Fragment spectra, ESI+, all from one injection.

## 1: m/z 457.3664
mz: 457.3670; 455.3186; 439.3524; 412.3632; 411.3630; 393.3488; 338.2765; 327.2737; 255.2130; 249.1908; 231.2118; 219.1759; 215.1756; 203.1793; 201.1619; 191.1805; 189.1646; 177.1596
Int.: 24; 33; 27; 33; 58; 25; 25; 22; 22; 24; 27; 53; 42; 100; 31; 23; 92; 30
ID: Ion formula C30H49O3+; adduct and structure open. RT 7.7 min.

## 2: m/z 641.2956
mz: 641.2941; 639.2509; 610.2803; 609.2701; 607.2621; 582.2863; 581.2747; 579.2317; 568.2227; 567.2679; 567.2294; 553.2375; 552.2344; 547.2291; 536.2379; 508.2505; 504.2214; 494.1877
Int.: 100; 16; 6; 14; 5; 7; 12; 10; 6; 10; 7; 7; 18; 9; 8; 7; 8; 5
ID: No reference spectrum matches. No formula scored well. Precursor loses CH4O to 609.2701, C2H4O2 to 581.2747. RT 7.8 min.

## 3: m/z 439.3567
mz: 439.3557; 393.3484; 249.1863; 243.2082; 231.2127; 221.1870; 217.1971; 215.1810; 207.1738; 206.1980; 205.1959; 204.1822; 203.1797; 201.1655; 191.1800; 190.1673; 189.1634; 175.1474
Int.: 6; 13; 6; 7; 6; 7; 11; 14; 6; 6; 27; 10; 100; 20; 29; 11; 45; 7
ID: Ion formula C30H47O2+; adduct and structure open. A better scan would help confirm this. RT 7.9 min.
Peak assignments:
- 175.1474 = C13H19+
- 189.1634 = C14H21+
- 191.1800 = C14H23+
- 203.1797 = C15H23+
- 207.1738 = C14H23O+
- 439.3557 = precursor

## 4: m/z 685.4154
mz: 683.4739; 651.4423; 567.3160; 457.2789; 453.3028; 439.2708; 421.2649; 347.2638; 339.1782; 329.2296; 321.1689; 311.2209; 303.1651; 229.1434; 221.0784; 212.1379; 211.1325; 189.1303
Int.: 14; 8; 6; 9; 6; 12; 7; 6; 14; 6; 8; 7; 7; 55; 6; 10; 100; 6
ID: Best ion formula, uncertain: C36H61O12+. A better scan would help confirm this. RT 7.9 min.
Peak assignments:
- 211.1325 = C12H19O3+
- 229.1434 = C12H21O4+
- 311.2209 = C18H31O4+
- 321.1689 = C18H25O5+
- 457.2789 = C24H41O8+
- 567.3160 = C30H47O10+

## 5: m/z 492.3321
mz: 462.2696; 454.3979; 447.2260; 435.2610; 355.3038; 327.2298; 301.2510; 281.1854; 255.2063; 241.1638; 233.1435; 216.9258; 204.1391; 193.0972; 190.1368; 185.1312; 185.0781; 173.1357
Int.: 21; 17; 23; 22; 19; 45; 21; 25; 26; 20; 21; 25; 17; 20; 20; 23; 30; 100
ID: Best ion formula, uncertain: C28H46NO6+. A better scan would help confirm this. Some main peaks are unassigned, so the spectrum may be mixed. RT 8.0 min.

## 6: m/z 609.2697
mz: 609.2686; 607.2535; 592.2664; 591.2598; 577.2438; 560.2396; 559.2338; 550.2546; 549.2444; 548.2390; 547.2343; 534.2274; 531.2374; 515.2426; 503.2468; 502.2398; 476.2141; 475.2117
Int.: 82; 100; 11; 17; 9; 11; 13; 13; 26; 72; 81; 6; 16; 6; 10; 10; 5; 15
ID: Best ion formula, uncertain: C35H37N4O6+. A better scan would help confirm this. RT 8.0 min.
Peak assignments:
- 531.2374 = C33H31N4O3+ (C2H6O3 lost)
- 534.2274 = C34H32NO5+ (CH5N3O lost)
- 547.2343 = C33H31N4O4+ (C2H6O2 lost)
- 548.2390 = C33H32N4O4+•
- 550.2546 = C33H34N4O4+•
- 559.2338 = C34H31N4O4+ (CH6O2 lost)
- 560.2396 = C34H32N4O4+•
- 577.2438 = C34H33N4O5+ (CH4O lost)
- 591.2598 = C35H35N4O5+ (H2O lost)
- 592.2664 = C35H36N4O5+•
- 609.2686 = precursor

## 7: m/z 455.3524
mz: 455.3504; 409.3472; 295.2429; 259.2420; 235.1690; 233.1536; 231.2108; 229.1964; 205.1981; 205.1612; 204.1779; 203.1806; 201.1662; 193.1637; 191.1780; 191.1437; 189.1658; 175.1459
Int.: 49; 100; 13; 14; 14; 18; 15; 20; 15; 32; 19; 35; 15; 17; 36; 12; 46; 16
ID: Likely formula C30H46O3 ([M+H]+, ion C30H47O3+). RT 8.1 min.

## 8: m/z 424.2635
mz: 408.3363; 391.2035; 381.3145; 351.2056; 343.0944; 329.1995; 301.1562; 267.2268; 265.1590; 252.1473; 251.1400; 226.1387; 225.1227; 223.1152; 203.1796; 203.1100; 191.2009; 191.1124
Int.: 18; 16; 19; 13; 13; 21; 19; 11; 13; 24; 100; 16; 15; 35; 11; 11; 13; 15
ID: Ion formula C30H34NO+; adduct and structure open. A better scan would help confirm this. Some main peaks are unassigned, so the spectrum may be mixed. RT 8.2 min.

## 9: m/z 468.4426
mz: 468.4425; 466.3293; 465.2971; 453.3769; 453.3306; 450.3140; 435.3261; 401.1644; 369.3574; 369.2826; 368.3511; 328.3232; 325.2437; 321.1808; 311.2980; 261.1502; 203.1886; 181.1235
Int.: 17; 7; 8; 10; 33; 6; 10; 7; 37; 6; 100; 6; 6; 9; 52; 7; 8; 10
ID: Ion formula C29H58NO3+; adduct and structure open. A better scan would help confirm this. RT 8.2 min.

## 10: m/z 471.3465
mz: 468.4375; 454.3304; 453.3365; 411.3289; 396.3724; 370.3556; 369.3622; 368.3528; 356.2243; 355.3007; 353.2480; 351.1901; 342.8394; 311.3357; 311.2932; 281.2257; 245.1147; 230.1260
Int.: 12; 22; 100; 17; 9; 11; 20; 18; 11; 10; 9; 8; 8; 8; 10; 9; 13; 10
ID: Likely formula C30H46O4 ([M+H]+, ion C30H47O4+). RT 8.2 min.

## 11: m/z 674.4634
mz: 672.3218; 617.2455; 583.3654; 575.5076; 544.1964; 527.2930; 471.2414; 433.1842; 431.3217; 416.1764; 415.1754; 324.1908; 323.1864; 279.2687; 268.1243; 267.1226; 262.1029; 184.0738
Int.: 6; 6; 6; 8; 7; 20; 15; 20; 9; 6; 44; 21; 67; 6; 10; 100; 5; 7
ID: Likely CC(C)(C)c1cc(CCC(=O)OCC(CO)(CO)COC(=O)CCc2cc(C(C)(C)C)c(O)c(C(C)(C)C)c2)cc(C(C)(C)C)c1O (C39H60O8, [M+NH4]+). A better scan would help confirm this. RT 8.2 min.
Candidates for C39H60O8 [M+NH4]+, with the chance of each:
- CC(C)(C)c1cc(CCC(=O)OCC(CO)(CO)COC(=O)CCc2cc(C(C)(C)C)c(O)c(C(C)(C)C)c2)cc(C(C)(C)C)c1O: 73%
- something else: 27%
Peak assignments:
- 267.1226 = C14H19O5+
- 279.2687 = C19H35O+
- 323.1864 = C18H27O5+
- 433.1842 = C23H29O8+

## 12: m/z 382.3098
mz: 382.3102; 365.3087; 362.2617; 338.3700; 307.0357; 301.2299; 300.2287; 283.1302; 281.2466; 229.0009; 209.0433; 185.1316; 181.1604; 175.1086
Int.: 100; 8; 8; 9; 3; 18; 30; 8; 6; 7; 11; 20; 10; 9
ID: Best ion formula, uncertain: C26H40NO+. A better scan would help confirm this. RT 8.3 min.

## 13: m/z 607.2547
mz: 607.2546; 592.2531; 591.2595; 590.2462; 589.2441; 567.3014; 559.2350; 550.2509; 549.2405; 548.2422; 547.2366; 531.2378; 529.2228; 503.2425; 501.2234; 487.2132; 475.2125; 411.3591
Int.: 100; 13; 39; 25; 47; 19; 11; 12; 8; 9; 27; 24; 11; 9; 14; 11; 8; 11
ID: Likely formula C35H34N4O6 ([M+H]+, ion C35H35N4O6+). RT 8.3 min.

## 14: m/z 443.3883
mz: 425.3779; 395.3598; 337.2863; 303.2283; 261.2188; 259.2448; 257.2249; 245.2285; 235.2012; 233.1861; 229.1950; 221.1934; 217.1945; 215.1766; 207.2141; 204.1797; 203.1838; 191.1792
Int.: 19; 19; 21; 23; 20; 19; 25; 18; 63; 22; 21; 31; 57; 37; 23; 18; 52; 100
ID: Ion formula C30H51O2+; adduct and structure open. Some main peaks are unassigned, so the spectrum may be mixed. RT 8.3 min.

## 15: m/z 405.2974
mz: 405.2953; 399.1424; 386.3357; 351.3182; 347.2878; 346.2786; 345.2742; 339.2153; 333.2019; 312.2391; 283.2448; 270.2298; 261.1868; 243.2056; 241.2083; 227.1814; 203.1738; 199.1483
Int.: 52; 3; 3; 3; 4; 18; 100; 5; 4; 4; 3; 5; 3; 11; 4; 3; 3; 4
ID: Best ion formula, uncertain: C23H42NaO4+. RT 8.3 min.

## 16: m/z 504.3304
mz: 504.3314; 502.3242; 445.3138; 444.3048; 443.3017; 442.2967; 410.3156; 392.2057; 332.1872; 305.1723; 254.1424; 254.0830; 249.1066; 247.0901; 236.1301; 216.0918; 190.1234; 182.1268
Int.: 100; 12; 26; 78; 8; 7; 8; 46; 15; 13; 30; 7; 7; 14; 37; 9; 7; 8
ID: Ion formula C27H47NNaO6+; adduct and structure open. A better scan would help confirm this. RT 8.4 min.

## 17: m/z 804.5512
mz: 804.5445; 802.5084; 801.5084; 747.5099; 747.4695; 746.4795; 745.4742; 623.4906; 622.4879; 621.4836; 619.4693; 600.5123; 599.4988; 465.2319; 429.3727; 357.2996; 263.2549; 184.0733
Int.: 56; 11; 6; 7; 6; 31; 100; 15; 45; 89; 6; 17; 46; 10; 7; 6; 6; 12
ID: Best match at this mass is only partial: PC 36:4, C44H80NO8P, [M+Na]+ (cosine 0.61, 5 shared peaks). No formula scored well. RT 8.5 min.

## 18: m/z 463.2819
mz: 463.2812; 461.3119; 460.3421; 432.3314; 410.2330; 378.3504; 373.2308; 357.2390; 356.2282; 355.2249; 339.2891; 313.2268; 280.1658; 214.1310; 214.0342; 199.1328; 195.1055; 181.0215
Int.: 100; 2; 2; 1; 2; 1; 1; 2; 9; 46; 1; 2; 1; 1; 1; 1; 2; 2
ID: Best ion formula, uncertain: C28H40NaO4+. A better scan would help confirm this. RT 8.6 min.
Candidates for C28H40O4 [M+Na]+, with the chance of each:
- Jiangxienone, CC(C)C(C)C=CC(C)C1CCC2C(=CC(=O)OC3(C)CCC=CC3=O)C(=O)CCC21C: 15%
- something else: 85%
Peak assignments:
- 357.2390 = C21H34NaO3+
- 463.2812 = precursor

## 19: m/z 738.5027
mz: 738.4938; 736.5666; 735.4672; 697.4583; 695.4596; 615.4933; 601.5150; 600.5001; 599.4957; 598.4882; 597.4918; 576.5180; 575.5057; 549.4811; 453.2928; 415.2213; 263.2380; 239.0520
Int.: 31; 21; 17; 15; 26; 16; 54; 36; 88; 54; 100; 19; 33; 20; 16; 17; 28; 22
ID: Best ion formula, uncertain: C39H74NNaO8P+. RT 8.6 min.

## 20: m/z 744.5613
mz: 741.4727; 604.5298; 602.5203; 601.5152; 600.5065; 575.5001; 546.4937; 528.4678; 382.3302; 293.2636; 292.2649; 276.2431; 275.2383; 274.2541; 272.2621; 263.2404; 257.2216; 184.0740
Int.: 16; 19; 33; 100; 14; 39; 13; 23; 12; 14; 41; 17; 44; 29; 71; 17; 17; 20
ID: Best ion formula, uncertain: C41H78NO10+. A better scan would help confirm this. RT 8.7 min.

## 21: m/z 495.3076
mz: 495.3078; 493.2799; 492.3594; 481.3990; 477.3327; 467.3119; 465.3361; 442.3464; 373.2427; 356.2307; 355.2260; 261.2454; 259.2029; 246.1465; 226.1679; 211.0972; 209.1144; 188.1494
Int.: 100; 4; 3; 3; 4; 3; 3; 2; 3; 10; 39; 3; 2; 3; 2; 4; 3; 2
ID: Likely formula C29H44O5 ([M+Na]+, ion C29H44NaO5+). A better scan would help confirm this. RT 8.7 min.
Peak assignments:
- 209.1144 = C10H18NaO3+
- 211.0972 = C11H15O4+
- 259.2029 = C16H28NaO+
- 355.2260 = C23H31O3+
- 467.3119 = C28H44NaO4+ (CO lost)
- 495.3078 = precursor

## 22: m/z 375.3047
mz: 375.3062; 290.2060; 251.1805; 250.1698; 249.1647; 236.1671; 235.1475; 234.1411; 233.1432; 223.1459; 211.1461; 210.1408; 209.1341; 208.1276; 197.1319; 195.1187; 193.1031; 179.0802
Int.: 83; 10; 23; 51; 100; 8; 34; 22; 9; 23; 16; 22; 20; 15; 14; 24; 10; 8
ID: Best ion formula, uncertain: C28H39+. A better scan would help confirm this. RT 8.7 min.
Peak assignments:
- 197.1319 = C15H17+
- 210.1408 = C16H18+•
- 234.1411 = C18H18+•
- 235.1475 = C18H19+
- 249.1647 = C19H21+
- 375.3062 = precursor

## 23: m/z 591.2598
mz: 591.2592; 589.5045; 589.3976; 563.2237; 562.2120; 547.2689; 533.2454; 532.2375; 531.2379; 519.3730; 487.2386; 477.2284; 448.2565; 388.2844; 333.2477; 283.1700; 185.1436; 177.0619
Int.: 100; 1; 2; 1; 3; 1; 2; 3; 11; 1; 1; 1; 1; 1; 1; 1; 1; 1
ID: Best ion formula, uncertain: C35H35N4O5+. RT 8.8 min.
Peak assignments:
- 177.0619 = C4H9N4O4+
- 283.1700 = C19H23O2+
- 477.2284 = C30H29N4O2+
- 487.2386 = C33H31N2O2+
- 531.2379 = C33H31N4O3+ (C2H4O2 lost)
- 532.2375 = C34H32N2O4+•
- 533.2454 = C34H33N2O4+ (CH2N2O lost)
- 547.2689 = C34H35N4O3+ (CO2 lost)
- 591.2592 = precursor

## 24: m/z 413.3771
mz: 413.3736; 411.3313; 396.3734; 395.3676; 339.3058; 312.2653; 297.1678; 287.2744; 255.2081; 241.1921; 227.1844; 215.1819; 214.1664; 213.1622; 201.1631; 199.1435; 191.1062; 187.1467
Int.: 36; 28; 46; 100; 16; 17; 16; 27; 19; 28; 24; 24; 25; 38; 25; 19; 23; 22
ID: Ion formula C29H49O+; adduct and structure open. Some main peaks are unassigned, so the spectrum may be mixed. RT 8.8 min.

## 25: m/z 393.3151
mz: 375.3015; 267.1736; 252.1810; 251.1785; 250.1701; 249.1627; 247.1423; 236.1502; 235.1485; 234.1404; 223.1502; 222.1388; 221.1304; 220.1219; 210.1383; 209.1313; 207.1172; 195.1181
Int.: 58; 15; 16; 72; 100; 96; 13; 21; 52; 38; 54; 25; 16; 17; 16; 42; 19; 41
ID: Best ion formula, uncertain: C28H41O+. A better scan would help confirm this. RT 8.8 min.

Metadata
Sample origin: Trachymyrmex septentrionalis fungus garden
Instrument: maXis
Study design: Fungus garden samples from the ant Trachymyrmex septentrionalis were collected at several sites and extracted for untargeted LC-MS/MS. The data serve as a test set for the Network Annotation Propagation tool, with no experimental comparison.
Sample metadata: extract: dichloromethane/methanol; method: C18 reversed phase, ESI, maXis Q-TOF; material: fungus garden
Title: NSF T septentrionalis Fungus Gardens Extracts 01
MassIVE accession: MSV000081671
